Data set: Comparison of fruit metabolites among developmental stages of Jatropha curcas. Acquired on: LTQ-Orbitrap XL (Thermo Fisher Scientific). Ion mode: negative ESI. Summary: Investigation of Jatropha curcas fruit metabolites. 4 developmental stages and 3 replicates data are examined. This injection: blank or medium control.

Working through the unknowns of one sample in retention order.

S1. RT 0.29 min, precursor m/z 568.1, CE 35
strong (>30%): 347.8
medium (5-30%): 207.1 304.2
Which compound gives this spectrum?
Tentative composition C27H20Cl2N3O7-.

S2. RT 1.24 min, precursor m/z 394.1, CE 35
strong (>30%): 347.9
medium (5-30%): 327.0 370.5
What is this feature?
Tentative composition C17H20N3O6S-. Another ion of the same compound would help confirm this.

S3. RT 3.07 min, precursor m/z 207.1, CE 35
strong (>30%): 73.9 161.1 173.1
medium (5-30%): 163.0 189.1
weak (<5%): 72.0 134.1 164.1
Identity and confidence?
Tentative composition C10H11N2OS-. May be an in-source fragment.

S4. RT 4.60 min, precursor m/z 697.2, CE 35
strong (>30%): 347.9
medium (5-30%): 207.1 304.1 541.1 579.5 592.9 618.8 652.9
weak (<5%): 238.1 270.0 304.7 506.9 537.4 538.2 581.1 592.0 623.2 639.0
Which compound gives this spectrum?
Tentative composition C32H37N6O8S2-. Another ion of the same compound would help confirm this.

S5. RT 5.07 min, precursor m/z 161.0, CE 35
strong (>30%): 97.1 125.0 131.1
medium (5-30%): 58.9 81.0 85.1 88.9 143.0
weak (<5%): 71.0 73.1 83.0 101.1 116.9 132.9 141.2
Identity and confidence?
Tentative composition C6H3Cl2O-. May be an in-source fragment.

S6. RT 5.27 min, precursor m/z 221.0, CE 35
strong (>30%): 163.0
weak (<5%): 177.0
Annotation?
Tentative composition C8H5Cl2O3-. The selected precursor is its M+2 isotope peak.

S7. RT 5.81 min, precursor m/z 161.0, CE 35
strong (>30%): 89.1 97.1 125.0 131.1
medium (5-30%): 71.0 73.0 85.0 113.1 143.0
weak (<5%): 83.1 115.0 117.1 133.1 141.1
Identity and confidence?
Tentative composition C6H3Cl2O-. May be an in-source fragment.

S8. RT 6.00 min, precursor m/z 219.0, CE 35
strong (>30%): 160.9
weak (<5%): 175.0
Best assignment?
Ion formula C8H5Cl2O3-; adduct and structure open. A better scan would help confirm this.

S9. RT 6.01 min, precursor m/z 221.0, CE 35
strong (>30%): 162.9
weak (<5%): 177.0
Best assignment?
Tentative composition C8H5Cl2O3-. The selected precursor is its M+2 isotope peak.

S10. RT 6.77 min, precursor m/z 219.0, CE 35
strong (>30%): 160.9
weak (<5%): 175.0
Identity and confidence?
Tentative composition C8H5Cl2O3-. A better scan would help confirm this.

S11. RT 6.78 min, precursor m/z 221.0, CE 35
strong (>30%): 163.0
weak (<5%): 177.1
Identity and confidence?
Tentative composition C8H5Cl2O3-. The selected precursor is its M+2 isotope peak.

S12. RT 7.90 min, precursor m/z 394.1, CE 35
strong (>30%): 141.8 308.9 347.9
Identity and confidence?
Tentative composition C17H20N3O6S-. Another ion of the same compound would help confirm this.

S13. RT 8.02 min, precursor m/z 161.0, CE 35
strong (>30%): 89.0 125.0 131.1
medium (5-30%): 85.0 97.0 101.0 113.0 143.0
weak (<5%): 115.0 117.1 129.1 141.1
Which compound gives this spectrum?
Tentative composition C6H3Cl2O-. A better scan would help confirm this.

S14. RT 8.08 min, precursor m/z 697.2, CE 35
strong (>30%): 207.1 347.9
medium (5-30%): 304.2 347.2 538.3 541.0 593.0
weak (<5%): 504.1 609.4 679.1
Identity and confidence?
Tentatively Ampicillin, CC1(C)SC2C(NC(=O)C(N)c3ccccc3)C(=O)N2C1C(=O)O or a related isomer (C16H19N3O4S, [2M-H]-). Another ion of the same compound would help confirm this.

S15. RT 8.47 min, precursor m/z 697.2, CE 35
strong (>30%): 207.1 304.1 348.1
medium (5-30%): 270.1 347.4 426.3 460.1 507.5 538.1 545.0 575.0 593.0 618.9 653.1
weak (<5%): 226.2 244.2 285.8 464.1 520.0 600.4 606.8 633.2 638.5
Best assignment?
Tentative composition C32H37N6O8S2-. Another ion of the same compound would help confirm this.

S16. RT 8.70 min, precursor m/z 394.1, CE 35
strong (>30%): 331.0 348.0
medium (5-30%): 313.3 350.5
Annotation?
Tentative composition C17H20N3O6S-. Another ion of the same compound would help confirm this.
